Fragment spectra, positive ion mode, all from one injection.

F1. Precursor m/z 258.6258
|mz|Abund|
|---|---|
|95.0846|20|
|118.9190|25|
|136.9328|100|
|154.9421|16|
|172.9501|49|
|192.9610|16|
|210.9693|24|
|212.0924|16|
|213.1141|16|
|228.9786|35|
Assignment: Likely inorganic or metal-containing ion. This scan alone may not settle the call. tR 7.1 min.

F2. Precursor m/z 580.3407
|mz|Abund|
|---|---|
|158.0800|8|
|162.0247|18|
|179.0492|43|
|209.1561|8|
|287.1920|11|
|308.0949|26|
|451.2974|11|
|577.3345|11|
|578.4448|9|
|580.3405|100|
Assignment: Likely formula C30H49N3O6S ([M+H]+, ion C30H50N3O6S+). tR 7.4 min.
Possible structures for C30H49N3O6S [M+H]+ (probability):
CC(C)=CCCC(C)=CCCC(C)=CCCC(C)=CCSCC(NC(=O)CCC(N)C(=O)O)C(=O)NCC(=O)O, p=0.38
CC(C)=CCCC(C)=CCCC(C)=CCCC(C)=CCNC(CCC(=O)NC(CS)C(=O)NCC(=O)O)C(=O)O, p=0.11
not listed, p=0.51

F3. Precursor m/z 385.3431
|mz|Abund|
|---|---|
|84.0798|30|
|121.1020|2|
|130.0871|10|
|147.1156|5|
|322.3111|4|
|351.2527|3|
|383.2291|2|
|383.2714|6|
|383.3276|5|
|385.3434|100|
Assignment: Tentatively Lys-C16:0, CCCCCCCCCCCCCCCC(=O)NC(CCCCN)C(=O)O or a related isomer (C22H44N2O3, [M+H]+). Likely class: Carboxylic acids and derivatives. tR 7.3 min.
Assigned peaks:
385.3434: C22H45N2O3+ precursor
322.3111: C21H40NO+ loss of CH5NO2
130.0871: C6H12NO2+
121.1020: C9H13+
84.0798: C5H10N+
Possible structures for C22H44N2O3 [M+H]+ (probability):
Lys-C16:0, CCCCCCCCCCCCCCCC(=O)NC(CCCCN)C(=O)O, p=0.22
2-amino-6-(hexadecanoylamino)hexanoic acid, CCCCCCCCCCCCCCCC(=O)NCCCCC(N)C(=O)O, p=0.07
not listed, p=0.71

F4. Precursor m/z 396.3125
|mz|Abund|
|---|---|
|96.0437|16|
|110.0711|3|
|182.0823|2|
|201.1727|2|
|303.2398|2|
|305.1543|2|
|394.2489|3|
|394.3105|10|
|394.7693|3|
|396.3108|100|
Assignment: Tentative composition C23H42NO4+. tR 7.1 min.

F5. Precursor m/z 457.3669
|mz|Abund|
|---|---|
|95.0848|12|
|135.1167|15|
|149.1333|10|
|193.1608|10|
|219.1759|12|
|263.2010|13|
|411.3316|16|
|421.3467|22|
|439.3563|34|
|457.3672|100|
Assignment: Likely formula C30H48O3 ([M+H]+, ion C30H49O3+). tR 7.2 min.
Assigned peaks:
457.3672: C30H49O3+ precursor
439.3563: C30H47O2+ loss of H2O
421.3467: C30H45O+ loss of 2 H2O
263.2010: C17H27O2+ loss of C13H22O
219.1759: C15H23O+
149.1333: C11H17+
135.1167: C10H15+
95.0848: C7H11+

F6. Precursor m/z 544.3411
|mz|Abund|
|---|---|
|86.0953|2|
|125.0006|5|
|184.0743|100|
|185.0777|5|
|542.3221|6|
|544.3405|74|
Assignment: Tentatively the lipid LPC 20:4 (C28H50NO7P, [M+H]+). tR 7.1 min.
Assigned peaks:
544.3405: C28H51NO7P+ precursor
184.0743: C5H15NO4P+
125.0006: C2H6O4P+

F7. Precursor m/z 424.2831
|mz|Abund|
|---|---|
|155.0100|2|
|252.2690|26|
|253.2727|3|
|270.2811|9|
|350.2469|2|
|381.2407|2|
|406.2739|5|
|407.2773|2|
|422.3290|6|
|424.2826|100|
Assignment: Likely the lipid LPE O-15:1 (C20H42NO6P, [M+H]+). tR 7.3 min.
Assigned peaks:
424.2826: C20H43NO6P+ precursor
406.2739: C20H41NO5P+ loss of H2O
381.2407: C18H38O6P+ loss of C2H5N
350.2469: C17H37NO4P+ loss of C3H6O2
270.2811: C17H36NO+ loss of C3H7O5P
252.2690: C17H34N+ loss of C3H9O6P
155.0100: C3H8O5P+

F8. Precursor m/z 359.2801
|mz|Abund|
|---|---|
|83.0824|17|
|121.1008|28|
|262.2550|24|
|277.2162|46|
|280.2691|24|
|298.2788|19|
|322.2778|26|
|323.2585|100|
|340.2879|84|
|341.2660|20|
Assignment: Tentative composition C20H39O5+. tR 7.3 min.

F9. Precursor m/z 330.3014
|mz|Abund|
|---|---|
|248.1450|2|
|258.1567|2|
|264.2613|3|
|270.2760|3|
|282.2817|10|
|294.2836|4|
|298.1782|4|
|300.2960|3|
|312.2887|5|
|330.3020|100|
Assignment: Composition C19H40NO3+; not identified further. tR 7.2 min.

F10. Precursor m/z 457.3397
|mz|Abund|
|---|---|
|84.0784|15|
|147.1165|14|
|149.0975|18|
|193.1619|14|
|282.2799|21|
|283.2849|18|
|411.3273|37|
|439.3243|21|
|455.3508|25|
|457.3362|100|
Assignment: Small ions: 149.0975 C10H13O+. No formula scored well. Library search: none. tR 7.2 min.

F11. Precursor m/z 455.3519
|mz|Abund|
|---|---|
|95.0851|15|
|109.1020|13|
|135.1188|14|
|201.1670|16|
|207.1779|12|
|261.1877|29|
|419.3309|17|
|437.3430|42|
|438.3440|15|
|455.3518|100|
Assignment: Precursor loses H2O to 437.3430, 2 H2O to 419.3309. Small ions: 109.1020 C8H13+. No formula scored well. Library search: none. tR 7.1 min.

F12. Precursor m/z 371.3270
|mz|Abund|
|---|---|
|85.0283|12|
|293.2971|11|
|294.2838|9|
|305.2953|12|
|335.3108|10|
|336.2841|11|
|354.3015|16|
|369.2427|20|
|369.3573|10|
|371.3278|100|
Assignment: Tentative composition C21H43N2O3+. tR 7.1 min.

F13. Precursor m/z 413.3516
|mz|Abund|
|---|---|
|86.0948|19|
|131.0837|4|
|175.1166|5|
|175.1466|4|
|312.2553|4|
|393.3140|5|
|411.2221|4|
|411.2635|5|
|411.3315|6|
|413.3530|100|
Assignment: Composition C22H45N4O3+; not identified further. This scan alone may not settle the call. tR 7.3 min.

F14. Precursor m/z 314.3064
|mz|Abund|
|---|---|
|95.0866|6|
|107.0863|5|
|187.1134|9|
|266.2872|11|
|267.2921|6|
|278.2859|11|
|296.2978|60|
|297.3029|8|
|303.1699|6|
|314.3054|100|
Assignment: Likely formula C19H39NO2 ([M+H]+, ion C19H40NO2+). tR 7.2 min.
Assigned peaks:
314.3054: C19H40NO2+ precursor
296.2978: C19H38NO+ loss of H2O
278.2859: C19H36N+ loss of 2 H2O
107.0863: C8H11+
95.0866: C7H11+

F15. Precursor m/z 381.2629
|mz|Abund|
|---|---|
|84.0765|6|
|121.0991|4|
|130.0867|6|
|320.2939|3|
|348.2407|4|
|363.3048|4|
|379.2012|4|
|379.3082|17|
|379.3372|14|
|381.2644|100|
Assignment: Tentative composition C20H38NaO5+. Another ion of the same compound would help confirm this. tR 7.3 min.

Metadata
Source: Mus musculus
Instrument: maXis
Preparation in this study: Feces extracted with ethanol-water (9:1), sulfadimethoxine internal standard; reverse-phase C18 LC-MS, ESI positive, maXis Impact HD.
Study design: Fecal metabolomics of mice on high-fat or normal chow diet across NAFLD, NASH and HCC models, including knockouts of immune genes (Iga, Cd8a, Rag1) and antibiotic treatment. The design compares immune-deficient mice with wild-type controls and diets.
Sample: time: 6 months; method: reverse phase C18, ESI positive, maXis Impact HD; strain: C57Bl/6; material: feces; genotype: Cd8a knockout; antibiotics: none; extract: ethanol-water (9:1); health: NASH, CD8KO; treatment: normal chow diet
Data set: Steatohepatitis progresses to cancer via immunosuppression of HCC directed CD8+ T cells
